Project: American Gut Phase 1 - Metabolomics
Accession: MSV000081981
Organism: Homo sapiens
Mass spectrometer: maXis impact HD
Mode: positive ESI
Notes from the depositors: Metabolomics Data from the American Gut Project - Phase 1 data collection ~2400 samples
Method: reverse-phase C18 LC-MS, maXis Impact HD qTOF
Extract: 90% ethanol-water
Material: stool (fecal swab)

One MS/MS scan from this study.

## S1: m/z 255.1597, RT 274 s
95.0830/8 107.0815/9 111.0841/10 116.9859/8 125.0962/14[C8H13O+ (C6H10O3 lost)] 135.0677/9 136.0617/10 149.1300/8 153.0897/12 173.1271/10 175.1461/9 193.1459/8 195.1378/100[C12H19O2+ (C2H4O2 lost)] 255.1601/48[C14H23O4+ (precursor)]
Interpretation: Tentative composition C14H23O4+. (p = 0.60).
Candidates for C14H22O4 [M+H]+, with the chance of each: [(4Z,6Z)-7-acetyloxydeca-4,6-dien-4-yl] acetate, CCCC(=CC=C(CCC)OC(C)=O)OC(C)=O 7%; CCC1(C(C)C)OC(=O)C(=C(C)OC(C)=O)C1C 6%; C=C1CC(C(C)(C)CC(C)(C)OC(C)=O)OC1=O 4%; none of these 83%
